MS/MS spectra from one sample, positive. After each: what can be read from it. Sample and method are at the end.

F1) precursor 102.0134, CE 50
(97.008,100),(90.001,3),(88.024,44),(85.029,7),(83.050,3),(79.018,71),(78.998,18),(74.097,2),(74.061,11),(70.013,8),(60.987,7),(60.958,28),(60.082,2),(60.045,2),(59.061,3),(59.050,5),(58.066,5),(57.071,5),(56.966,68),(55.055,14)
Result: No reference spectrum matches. Formula: undetermined. The spectrum may be mixed. tR 3.0 min.

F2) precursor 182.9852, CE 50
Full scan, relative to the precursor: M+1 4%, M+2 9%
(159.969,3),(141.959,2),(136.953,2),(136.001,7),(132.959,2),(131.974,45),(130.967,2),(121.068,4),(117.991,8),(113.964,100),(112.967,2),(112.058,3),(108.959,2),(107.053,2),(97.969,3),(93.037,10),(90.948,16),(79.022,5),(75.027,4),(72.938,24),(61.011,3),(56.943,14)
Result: Reads as inorganic or metal-containing ion. (p = 0.80). tR 3.1 min.

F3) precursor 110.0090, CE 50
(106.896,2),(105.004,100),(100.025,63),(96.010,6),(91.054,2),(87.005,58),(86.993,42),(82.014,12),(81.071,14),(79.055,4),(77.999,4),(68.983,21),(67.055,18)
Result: Likely magnesium adduct ion: MgC3H4NO2+. (p = 0.88) The spectrum may be mixed. tR 2.9 min.

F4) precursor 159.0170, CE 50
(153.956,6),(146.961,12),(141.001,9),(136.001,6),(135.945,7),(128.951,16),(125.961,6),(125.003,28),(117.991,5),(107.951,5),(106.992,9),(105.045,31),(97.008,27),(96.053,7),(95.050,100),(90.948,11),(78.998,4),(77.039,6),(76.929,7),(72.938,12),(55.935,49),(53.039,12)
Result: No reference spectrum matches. Formula: undetermined. The spectrum may be mixed. tR 2.8 min.

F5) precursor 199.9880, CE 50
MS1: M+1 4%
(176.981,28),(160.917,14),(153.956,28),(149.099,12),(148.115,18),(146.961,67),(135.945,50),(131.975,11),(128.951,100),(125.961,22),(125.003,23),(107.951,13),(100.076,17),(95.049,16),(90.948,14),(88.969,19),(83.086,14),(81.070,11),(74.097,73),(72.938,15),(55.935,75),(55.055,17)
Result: Reads as inorganic or metal-containing ion. (p = 0.80). tR 3.0 min.

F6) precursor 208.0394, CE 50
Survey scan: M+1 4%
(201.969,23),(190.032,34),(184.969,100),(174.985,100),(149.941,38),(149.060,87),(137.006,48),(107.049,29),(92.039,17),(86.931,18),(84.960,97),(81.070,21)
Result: Reads as inorganic or metal-containing ion. (p = 0.80). tR 3.0 min.

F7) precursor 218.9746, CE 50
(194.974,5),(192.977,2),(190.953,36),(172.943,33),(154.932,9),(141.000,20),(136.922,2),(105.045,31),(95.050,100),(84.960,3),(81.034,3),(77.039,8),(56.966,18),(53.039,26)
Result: Reads as inorganic or metal-containing ion. This scan alone may not settle the call. (p = 0.78) The spectrum may be mixed. tR 3.0 min.

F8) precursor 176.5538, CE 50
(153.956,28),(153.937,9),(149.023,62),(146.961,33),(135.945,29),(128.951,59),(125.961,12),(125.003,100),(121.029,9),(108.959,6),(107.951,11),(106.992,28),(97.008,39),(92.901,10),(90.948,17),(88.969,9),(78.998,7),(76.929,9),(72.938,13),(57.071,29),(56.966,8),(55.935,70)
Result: Reads as inorganic or metal-containing ion. (p = 0.80) The spectrum may be mixed. tR 3.0 min.

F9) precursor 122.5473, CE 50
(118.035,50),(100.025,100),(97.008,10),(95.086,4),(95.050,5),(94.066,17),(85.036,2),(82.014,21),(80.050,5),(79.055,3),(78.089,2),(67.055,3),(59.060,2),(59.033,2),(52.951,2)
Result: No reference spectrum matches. Formula: undetermined. The spectrum may be mixed. tR 3.0 min.

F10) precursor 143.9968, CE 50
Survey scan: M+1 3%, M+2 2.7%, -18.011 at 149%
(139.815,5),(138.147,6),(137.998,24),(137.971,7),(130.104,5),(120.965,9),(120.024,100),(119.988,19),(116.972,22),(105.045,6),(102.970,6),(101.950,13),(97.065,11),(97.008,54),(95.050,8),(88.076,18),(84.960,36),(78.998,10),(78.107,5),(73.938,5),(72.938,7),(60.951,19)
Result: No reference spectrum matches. Formula: undetermined. Losses from the precursor: C3H6 to 101.950. tR 3.0 min.

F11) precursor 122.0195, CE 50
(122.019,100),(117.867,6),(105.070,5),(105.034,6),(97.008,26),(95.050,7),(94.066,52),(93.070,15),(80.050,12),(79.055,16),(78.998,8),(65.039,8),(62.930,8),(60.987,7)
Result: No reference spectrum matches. Formula: undetermined. The spectrum may be mixed. tR 2.8 min.

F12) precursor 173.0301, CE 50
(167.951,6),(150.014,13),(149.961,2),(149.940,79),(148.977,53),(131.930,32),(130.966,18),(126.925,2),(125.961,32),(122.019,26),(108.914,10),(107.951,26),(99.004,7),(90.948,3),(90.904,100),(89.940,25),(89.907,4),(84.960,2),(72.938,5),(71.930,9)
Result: Reads as inorganic or metal-containing ion. (p = 0.80) The spectrum may be mixed. tR 3.0 min.

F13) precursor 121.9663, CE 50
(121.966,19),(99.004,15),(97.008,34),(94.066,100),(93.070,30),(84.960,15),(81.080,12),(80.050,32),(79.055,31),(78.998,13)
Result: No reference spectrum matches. Formula: undetermined. The spectrum may be mixed. tR 2.9 min.

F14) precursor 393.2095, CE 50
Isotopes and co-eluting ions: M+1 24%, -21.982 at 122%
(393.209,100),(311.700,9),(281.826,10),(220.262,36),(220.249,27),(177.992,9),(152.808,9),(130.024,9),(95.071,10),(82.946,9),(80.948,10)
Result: Ion formula C16H34NaO9+; adduct and structure open. This ion alone may not settle the call. tR 2.8 min.

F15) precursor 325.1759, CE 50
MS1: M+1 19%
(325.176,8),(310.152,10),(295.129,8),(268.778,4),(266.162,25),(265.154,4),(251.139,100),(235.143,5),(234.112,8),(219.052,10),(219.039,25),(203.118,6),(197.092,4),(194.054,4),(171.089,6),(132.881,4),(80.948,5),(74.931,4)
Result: Ion formula probably C16H25N2O5+. This scan alone may not settle the call. tR 3.0 min.

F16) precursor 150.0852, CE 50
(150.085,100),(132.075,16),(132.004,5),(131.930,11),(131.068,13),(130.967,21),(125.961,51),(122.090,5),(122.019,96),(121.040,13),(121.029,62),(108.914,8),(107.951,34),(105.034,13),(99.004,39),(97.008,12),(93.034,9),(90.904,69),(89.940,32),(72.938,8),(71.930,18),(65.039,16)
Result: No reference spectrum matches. Formula: undetermined. The spectrum may be mixed. tR 3.0 min.

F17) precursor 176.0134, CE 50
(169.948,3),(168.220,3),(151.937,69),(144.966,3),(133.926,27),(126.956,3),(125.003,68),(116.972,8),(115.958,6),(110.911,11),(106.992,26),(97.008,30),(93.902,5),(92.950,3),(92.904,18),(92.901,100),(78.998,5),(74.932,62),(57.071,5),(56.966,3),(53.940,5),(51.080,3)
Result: Reads as inorganic or metal-containing ion. (p = 0.80) The spectrum may be mixed. tR 2.8 min.

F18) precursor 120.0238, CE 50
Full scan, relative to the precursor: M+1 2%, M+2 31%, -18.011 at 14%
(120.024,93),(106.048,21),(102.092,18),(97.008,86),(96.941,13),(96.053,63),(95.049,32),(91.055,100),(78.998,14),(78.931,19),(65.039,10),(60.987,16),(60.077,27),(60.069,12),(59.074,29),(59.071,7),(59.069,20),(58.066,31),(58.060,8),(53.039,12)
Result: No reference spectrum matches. Formula: undetermined. tR 2.9 min.

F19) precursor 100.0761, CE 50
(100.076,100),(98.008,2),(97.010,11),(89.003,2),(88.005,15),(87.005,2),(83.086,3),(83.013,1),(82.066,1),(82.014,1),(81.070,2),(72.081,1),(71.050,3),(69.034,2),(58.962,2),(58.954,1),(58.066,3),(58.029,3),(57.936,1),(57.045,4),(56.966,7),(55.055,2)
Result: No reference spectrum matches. Formula: undetermined. The spectrum may be mixed. tR 3.0 min.

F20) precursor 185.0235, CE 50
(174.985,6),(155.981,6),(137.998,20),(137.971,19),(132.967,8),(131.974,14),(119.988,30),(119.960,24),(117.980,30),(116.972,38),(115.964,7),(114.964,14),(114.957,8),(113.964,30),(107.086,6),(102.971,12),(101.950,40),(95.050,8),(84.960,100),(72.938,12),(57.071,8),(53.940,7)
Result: Reads as inorganic or metal-containing ion. (p = 0.80) The spectrum may be mixed. tR 2.9 min.

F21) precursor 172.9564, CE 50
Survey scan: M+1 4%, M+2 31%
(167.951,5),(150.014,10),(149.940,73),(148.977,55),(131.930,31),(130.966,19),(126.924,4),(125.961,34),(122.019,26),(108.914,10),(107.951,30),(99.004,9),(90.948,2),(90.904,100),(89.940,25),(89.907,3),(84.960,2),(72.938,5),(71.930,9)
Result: Reads as inorganic or metal-containing ion. (p = 0.80). tR 2.8 min.

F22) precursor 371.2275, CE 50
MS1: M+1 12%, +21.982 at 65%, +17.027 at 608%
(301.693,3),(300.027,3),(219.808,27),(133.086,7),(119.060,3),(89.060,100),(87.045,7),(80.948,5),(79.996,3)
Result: Likely Octaethylene glycol, OCCOCCOCCOCCOCCOCCOCCOCCO (C16H34O9, [M+H]+). Likely class: Organooxygen compounds. (p = 0.77). tR 2.8 min.
Candidates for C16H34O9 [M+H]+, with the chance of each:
0.77 Octaethylene glycol, OCCOCCOCCOCCOCCOCCOCCOCCO
0.23 other
Annotated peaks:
133.086 C6H13O3+
89.060 C4H9O2+
87.045 C4H7O2+

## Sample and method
Mass spectrometer: Thermo Q Exactive HF hybrid Orbitrap
Sample: run type: pooled QC; material: Phytoplankton
Project: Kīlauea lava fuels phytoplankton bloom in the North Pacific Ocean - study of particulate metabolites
